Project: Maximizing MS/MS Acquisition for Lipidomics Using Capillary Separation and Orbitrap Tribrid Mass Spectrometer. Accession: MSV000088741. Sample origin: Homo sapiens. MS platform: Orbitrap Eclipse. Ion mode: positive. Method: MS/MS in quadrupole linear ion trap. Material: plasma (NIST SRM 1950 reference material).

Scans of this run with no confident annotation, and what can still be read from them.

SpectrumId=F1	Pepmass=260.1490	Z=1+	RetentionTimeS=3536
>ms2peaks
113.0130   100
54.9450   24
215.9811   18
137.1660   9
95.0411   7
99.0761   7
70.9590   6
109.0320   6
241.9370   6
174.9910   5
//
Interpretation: Ion formula probably C12H22NO5+. This scan alone may not settle the call. Some main peaks are unassigned, so the spectrum may be mixed.

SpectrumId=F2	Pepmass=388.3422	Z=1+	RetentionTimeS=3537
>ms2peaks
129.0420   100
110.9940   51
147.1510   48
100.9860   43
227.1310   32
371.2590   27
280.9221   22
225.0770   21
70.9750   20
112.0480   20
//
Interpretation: Ion formula probably C22H46NO4+. Some main peaks are unassigned, so the spectrum may be mixed.

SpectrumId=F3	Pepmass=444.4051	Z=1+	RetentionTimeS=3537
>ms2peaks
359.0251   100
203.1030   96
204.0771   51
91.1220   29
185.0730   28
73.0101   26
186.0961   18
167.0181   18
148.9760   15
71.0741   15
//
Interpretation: Ion formula probably C26H54NO4+. Some main peaks are unassigned, so the spectrum may be mixed.

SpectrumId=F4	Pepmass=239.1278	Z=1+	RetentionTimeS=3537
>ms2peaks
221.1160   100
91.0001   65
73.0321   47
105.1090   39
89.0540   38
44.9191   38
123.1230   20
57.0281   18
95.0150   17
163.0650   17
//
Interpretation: Ion formula probably C13H19O4+.

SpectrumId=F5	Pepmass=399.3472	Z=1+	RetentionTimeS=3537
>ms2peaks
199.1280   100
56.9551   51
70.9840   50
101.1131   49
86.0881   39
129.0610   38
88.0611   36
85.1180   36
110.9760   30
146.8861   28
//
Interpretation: Ion formula probably C24H47O4+. Some main peaks are unassigned, so the spectrum may be mixed.

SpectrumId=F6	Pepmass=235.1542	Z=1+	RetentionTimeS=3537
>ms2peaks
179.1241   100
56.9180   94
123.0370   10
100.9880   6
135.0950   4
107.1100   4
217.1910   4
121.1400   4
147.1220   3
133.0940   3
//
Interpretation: Composition C11H23O5+; not identified further. This scan alone may not settle the call.

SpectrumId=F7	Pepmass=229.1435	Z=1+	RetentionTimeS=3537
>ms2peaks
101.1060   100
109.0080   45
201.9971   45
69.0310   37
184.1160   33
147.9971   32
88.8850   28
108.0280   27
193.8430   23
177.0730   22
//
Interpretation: Ion formula probably C12H21O4+. This scan alone may not settle the call. Some main peaks are unassigned, so the spectrum may be mixed.

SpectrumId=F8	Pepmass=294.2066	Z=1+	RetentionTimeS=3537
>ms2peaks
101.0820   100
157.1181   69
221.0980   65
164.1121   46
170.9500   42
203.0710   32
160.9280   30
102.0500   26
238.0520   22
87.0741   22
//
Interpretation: Ion formula probably C17H28NO3+. Some main peaks are unassigned, so the spectrum may be mixed.

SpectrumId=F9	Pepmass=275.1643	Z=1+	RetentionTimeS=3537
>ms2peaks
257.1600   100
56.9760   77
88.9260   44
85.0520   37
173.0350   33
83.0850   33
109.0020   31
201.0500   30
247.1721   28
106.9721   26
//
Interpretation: Ion formula probably C17H23O3+. This scan alone may not settle the call. Some main peaks are unassigned, so the spectrum may be mixed.

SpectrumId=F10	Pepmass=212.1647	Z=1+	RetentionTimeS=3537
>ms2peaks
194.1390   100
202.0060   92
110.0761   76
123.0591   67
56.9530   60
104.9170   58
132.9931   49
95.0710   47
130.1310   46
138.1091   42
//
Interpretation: Ion formula probably C12H22NO2+. Some main peaks are unassigned, so the spectrum may be mixed.

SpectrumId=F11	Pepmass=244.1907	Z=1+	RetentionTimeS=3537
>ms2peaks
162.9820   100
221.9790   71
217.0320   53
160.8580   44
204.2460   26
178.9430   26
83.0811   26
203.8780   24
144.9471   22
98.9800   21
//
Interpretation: Ion formula probably C13H26NO3+. Some main peaks are unassigned, so the spectrum may be mixed.

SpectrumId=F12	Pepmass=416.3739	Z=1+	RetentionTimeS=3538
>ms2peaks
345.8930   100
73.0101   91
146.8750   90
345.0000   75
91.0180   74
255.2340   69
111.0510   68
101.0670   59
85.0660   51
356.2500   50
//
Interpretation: Ion formula probably C24H50NO4+. Some main peaks are unassigned, so the spectrum may be mixed.

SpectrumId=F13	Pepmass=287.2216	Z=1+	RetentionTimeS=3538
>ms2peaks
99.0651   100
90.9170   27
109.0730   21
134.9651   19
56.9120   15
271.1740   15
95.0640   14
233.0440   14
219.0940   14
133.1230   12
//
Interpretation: Ion formula probably C16H31O4+. Some main peaks are unassigned, so the spectrum may be mixed.

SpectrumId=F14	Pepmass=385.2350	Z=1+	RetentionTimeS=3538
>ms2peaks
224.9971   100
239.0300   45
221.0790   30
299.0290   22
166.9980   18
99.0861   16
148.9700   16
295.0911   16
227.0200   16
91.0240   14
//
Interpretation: Composition C22H34NaO4+; not identified further. Another ion of the same compound would help confirm this. Some main peaks are unassigned, so the spectrum may be mixed.

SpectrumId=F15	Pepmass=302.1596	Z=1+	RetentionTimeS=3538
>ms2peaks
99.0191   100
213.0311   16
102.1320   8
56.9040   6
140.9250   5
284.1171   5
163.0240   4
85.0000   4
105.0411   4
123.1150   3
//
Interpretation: Composition C14H24NO6+; not identified further. This scan alone may not settle the call. Some main peaks are unassigned, so the spectrum may be mixed.

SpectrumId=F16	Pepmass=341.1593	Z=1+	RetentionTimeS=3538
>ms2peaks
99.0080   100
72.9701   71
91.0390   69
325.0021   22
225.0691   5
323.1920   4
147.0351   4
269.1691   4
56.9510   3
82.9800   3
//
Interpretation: Ion formula probably C17H25O7+.
Fragment ions: 91.0390 = C3H7O3+; 99.0080 = C4H3O3+

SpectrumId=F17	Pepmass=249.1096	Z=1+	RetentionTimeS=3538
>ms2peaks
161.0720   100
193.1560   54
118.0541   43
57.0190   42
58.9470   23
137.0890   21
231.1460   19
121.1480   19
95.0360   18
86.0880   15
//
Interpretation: Composition C12H18NaO4+; not identified further. Another ion of the same compound would help confirm this. Some main peaks are unassigned, so the spectrum may be mixed.

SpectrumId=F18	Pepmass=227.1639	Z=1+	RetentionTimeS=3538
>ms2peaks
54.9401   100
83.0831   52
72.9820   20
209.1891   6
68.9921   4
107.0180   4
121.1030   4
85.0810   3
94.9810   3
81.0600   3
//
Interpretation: Composition C13H23O3+; not identified further. This scan alone may not settle the call. Some main peaks are unassigned, so the spectrum may be mixed.

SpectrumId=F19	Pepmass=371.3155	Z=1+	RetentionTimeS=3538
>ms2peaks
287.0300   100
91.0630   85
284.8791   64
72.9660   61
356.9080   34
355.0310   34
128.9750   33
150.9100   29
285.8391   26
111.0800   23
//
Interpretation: Ion formula probably C22H43O4+. This scan alone may not settle the call. Some main peaks are unassigned, so the spectrum may be mixed.

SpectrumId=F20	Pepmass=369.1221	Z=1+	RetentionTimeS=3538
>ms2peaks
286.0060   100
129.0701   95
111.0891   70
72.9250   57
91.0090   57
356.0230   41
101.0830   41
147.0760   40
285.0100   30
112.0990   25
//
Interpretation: No formula scored well. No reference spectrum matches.

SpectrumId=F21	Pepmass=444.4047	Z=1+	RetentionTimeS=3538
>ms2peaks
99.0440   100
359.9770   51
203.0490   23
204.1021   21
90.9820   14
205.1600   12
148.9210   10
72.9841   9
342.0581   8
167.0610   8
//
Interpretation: Ion formula probably C26H54NO4+.

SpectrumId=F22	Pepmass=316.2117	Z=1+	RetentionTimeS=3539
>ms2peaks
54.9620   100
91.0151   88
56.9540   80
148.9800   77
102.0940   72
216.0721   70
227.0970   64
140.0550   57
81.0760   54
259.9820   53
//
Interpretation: No formula scored well. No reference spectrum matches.

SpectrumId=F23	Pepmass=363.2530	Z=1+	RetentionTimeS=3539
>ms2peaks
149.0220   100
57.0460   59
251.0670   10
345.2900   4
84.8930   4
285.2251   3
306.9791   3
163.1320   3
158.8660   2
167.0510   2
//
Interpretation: Tentatively Diheptyl phthalate, CCCCCCCOC(=O)c1ccccc1C(=O)OCCCCCCC or a related isomer (C22H34O4, [M+H]+).
Fragment ions: 149.0220 = C8H5O3+

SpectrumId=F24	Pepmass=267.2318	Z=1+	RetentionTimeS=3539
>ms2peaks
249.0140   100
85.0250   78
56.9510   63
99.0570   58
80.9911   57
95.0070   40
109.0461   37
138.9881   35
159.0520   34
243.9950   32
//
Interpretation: Ion formula probably C17H31O2+. Some main peaks are unassigned, so the spectrum may be mixed.

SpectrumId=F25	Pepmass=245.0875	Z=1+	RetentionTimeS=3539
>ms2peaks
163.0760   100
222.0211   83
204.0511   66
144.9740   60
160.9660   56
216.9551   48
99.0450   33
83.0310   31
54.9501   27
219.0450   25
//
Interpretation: No formula scored well. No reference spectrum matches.

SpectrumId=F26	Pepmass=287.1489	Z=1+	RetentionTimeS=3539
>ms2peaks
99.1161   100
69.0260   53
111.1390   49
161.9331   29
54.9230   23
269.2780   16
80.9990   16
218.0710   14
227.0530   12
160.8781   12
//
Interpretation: Ion formula probably C14H23O6+. Some main peaks are unassigned, so the spectrum may be mixed.

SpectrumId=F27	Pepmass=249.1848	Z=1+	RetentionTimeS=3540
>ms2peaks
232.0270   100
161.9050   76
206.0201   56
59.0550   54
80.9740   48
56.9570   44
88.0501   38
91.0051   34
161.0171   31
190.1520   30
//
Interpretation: Ion formula probably C16H25O2+. Some main peaks are unassigned, so the spectrum may be mixed.

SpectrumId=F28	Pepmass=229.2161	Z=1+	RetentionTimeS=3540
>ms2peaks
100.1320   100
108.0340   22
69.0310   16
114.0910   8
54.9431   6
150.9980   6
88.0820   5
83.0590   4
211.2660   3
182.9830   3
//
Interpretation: Ion formula probably C14H29O2+. Some main peaks are unassigned, so the spectrum may be mixed.

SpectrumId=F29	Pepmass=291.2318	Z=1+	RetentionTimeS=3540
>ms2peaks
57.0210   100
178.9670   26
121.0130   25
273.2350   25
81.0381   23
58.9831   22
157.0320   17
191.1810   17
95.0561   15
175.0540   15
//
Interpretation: Ion formula probably C19H31O2+. Some main peaks are unassigned, so the spectrum may be mixed.

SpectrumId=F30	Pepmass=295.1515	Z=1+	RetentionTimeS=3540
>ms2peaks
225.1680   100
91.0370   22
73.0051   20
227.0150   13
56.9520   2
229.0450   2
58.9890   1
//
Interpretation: Ion formula probably C14H24NaO5+. Another ion of the same compound would help confirm this. Some main peaks are unassigned, so the spectrum may be mixed.
